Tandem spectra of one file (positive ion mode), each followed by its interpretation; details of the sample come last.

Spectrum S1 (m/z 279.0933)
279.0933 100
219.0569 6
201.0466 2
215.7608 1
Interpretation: Ion formula C18H16OP+; adduct and structure open. A better scan would help confirm this. Eluted at 0.8 min.

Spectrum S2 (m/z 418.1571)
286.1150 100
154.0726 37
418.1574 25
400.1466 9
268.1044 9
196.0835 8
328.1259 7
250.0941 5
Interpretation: Ion C15H24N5O9+, likely [M+H]+ of C15H23N5O9; structure open. Confidence 0.79. Eluted at 1.1 min.
Peak formulas, by exact mass: 154.0726 C5H8N5O+ | 196.0835 C7H10N5O2+ | 250.0941 C10H12N5O3+ | 328.1259 C12H18N5O6+ loss of C3H6O3 | 400.1466 C15H22N5O8+ loss of H2O | 418.1574 precursor

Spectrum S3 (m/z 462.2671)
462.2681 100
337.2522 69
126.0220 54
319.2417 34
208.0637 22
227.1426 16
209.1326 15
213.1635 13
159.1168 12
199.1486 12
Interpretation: Best ion formula, uncertain: C26H40NO4S+. Eluted at 1.1 min.

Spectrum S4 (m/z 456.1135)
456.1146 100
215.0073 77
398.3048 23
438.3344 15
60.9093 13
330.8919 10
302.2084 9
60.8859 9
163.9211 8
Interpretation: Best ion formula, uncertain: C15H23KN5O9+. This ion alone may not settle the call. Eluted at 1.2 min.

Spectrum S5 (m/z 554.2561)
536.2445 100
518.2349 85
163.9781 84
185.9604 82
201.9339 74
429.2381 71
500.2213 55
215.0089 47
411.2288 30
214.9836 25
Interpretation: Best ion formula, uncertain: C26H45KNO7S+. This ion alone may not settle the call. Confidence 0.58. Eluted at 1.2 min.
Peak formulas, by exact mass: 163.9781 C2H7KNO3S+ | 518.2349 C26H41KNO5S+ loss of 2 H2O | 536.2445 C26H43KNO6S+ loss of H2O

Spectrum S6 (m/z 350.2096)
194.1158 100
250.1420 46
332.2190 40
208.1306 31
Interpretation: Best ion formula, uncertain: C18H33KNO3+. This ion alone may not settle the call. The spectrum may be mixed. Eluted at 1.2 min.

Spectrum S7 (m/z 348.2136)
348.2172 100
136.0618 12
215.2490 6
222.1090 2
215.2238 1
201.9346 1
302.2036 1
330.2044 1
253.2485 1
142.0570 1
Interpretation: Best ion formula, uncertain: C18H31NNaO4+. This ion alone may not settle the call. The spectrum may be mixed. Eluted at 1.3 min.

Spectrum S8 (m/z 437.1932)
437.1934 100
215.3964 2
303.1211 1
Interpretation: Best ion formula, uncertain: C24H30NaO6+. A better scan would help confirm this. Eluted at 1.4 min.

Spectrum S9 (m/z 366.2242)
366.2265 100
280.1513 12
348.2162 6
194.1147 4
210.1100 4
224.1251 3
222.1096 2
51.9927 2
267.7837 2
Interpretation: Ion C18H33NNaO5+, likely [M+Na]+ of C18H33NO5; structure open. The spectrum may be mixed. Eluted at 1.4 min.

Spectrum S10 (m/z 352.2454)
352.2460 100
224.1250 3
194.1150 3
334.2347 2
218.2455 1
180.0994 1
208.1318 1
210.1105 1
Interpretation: Best ion formula, uncertain: C18H35NNaO4+. This ion alone may not settle the call. Eluted at 1.4 min.

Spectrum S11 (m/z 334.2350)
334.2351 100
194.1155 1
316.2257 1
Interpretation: Best ion formula, uncertain: C18H33NNaO3+. Confidence 0.77. Eluted at 1.4 min.
Peak formulas, by exact mass: 194.1155 C9H17NNaO2+ | 316.2257 C18H31NNaO2+ loss of H2O | 334.2351 precursor

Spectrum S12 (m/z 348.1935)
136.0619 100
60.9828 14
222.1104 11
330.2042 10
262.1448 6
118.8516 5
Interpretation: Ion formula C18H31KNO3+; adduct and structure open. This ion alone may not settle the call. Eluted at 1.4 min.

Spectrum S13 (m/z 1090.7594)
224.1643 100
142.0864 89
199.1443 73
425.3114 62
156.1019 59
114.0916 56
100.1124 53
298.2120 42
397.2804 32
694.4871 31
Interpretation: Ion C55H100N11O11+, likely [M+H]+ of C55H99N11O11; structure open. Confidence 0.78. Eluted at 1.4 min.
Ranked candidates for C55H99N11O11 [M+H]+: CCC1NC(=O)CN(C)C(=O)C(C(C)C)N(C)C(=O)C(CC(C)C)N(C)C(=O)C(CC(C)C)N(C)C(=O)C(C)NC(=O)C(C)NC(=O)C(CC(C)C)N(C)C(=O)C(C(C)C)NC(=O)C(CC(C)C)N(C)C(=O)CN(C)C1=O 17% | not listed 83%
Peak formulas, by exact mass: 100.1124 C6H14N+ | 114.0916 C6H12NO+ | 142.0864 C7H12NO2+ | 156.1019 C8H14NO2+ | 199.1443 C10H19N2O2+ | 224.1643 C11H20N4O+•

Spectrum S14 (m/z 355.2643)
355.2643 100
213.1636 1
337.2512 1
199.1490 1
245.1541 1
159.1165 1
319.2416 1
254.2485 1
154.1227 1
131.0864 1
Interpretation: Ion formula C24H35O2+; adduct and structure open. A better scan would help confirm this. Confidence 0.97. Eluted at 1.4 min.
Ranked candidates for C24H38O4 [M+H-2H2O]+: Apocholic acid, CC(CCC(=O)O)C1CCC2=C3CCC4CC(O)CCC4(C)C3CC(O)C21C 29% | CC(CCC(=O)O)C1CCC2C3C(O)CC4CCC=CC4(C)C3CC(O)C12C 9% | not listed 62%
Peak formulas, by exact mass: 131.0864 C10H11+ | 159.1165 C12H15+ | 199.1490 C15H19+ | 213.1636 C16H21+ | 245.1541 C16H21O2+ | 355.2643 precursor

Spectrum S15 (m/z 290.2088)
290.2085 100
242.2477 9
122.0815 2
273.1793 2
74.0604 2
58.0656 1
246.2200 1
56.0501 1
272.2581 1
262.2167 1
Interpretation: Ion formula C16H29NNaO2+; adduct and structure open. This ion alone may not settle the call. Eluted at 1.5 min.

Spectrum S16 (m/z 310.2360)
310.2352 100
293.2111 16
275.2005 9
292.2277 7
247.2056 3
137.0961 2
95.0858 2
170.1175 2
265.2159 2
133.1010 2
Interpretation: Mass differences fit NH3 to 293.2111, H2O + NH3 to 275.2005, CH3NO to 265.2159. By mass alone: 95.0858 C7H11+. Eluted at 1.5 min.

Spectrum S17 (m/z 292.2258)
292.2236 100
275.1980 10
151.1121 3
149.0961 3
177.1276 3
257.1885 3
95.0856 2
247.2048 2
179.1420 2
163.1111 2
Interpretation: Mass differences fit H2O + NH3 to 257.1885, CH3NO to 247.2048. By mass alone: 151.1121 C10H15O+, 95.0856 C7H11+. Eluted at 1.5 min.

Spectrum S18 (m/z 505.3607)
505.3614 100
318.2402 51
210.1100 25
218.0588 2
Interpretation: Best ion formula, uncertain: C27H50N2NaO5+. Confidence 0.58. Eluted at 1.5 min.
Peak formulas, by exact mass: 210.1100 C9H17NNaO3+ | 505.3614 precursor

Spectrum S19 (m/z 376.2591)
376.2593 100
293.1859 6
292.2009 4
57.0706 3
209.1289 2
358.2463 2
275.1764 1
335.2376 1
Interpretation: Best ion formula, uncertain: C21H34N3O3+. Eluted at 1.5 min.

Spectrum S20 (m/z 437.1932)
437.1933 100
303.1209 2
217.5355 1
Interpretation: Best ion formula, uncertain: C24H30NaO6+. A better scan would help confirm this. Confidence 0.88. Eluted at 1.6 min.
Peak formulas, by exact mass: 303.1209 C15H20NaO5+ | 437.1933 precursor

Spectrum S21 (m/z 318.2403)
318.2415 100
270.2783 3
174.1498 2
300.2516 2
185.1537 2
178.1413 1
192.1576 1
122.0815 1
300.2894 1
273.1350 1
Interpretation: Ion formula C18H33NNaO2+; adduct and structure open. This ion alone may not settle the call. Eluted at 1.6 min.

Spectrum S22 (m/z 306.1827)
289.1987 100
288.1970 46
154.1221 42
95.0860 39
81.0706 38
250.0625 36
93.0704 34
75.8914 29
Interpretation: Best ion formula, uncertain: C16H29KNO2+. This ion alone may not settle the call. Eluted at 1.6 min.

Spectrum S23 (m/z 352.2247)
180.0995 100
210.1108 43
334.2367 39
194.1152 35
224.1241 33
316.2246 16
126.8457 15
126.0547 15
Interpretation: Ion formula C18H35KNO3+; adduct and structure open. This ion alone may not settle the call. Eluted at 1.6 min.

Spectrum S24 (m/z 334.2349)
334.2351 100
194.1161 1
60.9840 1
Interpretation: Best ion formula, uncertain: C18H33NNaO3+. A better scan would help confirm this. Confidence 0.75. Eluted at 1.6 min.
Peak formulas, by exact mass: 194.1161 C9H17NNaO2+ | 334.2351 precursor

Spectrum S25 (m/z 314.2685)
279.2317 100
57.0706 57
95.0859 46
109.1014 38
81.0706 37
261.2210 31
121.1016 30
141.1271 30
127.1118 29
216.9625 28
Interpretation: Ion formula C18H36NO3+; adduct and structure open. Confidence 1.00. Eluted at 1.6 min.
Peak formulas, by exact mass: 57.0706 C4H9+ | 81.0706 C6H9+ | 95.0859 C7H11+ | 109.1014 C8H13+ | 121.1016 C9H13+ | 127.1118 C8H15O+ | 141.1271 C9H17O+

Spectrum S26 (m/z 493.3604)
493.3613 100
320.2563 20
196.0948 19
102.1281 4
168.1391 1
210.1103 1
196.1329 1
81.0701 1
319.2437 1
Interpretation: By mass alone: 168.1391 C10H18NO+, 102.1281 C6H16N+. Eluted at 1.6 min.

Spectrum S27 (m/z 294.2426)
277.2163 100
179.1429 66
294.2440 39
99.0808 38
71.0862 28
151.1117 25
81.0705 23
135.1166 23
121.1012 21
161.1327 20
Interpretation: Tentatively the lipid FA 18:3;O amide (C18H31NO2, [M+H]+). Confidence 0.51. Eluted at 1.7 min.
Peak formulas, by exact mass: 71.0862 C5H11+ | 81.0705 C6H9+ | 99.0808 C6H11O+ | 121.1012 C9H13+ | 135.1166 C10H15+ | 151.1117 C10H15O+ | 161.1327 C12H17+ | 179.1429 C12H19O+ | 277.2163 C18H29O2+ loss of NH3 | 294.2440 precursor

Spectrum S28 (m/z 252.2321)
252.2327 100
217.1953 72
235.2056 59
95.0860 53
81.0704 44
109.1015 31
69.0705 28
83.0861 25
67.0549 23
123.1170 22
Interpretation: Ion C16H30NO+, likely [M+H]+ of C16H29NO; structure open. Confidence 0.80. Eluted at 1.7 min.
Peak formulas, by exact mass: 67.0549 C5H7+ | 69.0705 C5H9+ | 81.0704 C6H9+ | 83.0861 C6H11+ | 95.0860 C7H11+ | 109.1015 C8H13+ | 123.1170 C9H15+ | 217.1953 C16H25+ loss of H2O + NH3 | 235.2056 C16H27O+ loss of NH3 | 252.2327 precursor

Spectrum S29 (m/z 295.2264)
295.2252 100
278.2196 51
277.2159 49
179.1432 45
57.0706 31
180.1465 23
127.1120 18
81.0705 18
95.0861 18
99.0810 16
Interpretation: Mass differences fit H2O to 277.2159. By mass alone: 127.1120 C8H15O+, 99.0810 C6H11O+, 95.0861 C7H11+, 81.0705 C6H9+, 57.0706 C4H9+. The spectrum may be mixed. Eluted at 1.7 min.

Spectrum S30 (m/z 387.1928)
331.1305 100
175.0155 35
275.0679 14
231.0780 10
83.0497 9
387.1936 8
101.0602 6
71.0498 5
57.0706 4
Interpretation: Best ion formula, uncertain: C21H27N2O5+. Confidence 0.75. Eluted at 1.7 min.
Peak formulas, by exact mass: 57.0706 C4H9+ | 71.0498 C4H7O+ | 83.0497 C5H7O+ | 101.0602 C5H9O2+ | 231.0780 C12H11N2O3+ | 275.0679 C13H11N2O5+ | 331.1305 C17H19N2O5+ loss of C4H8 | 387.1936 precursor

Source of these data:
Organism: Mus musculus
Acquired on: Thermo Q Exactive HF-X Orbitrap
Strain: C57BL/6J
Genotype: wild type
Extract: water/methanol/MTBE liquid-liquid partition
Method: reversed phase C18 lipidomics, positive/negative switching
Material: liver
Sample: chromatography: Reversed phase; Acquity BEH C18 (100 x 2.1mm, 1.7um)
Title: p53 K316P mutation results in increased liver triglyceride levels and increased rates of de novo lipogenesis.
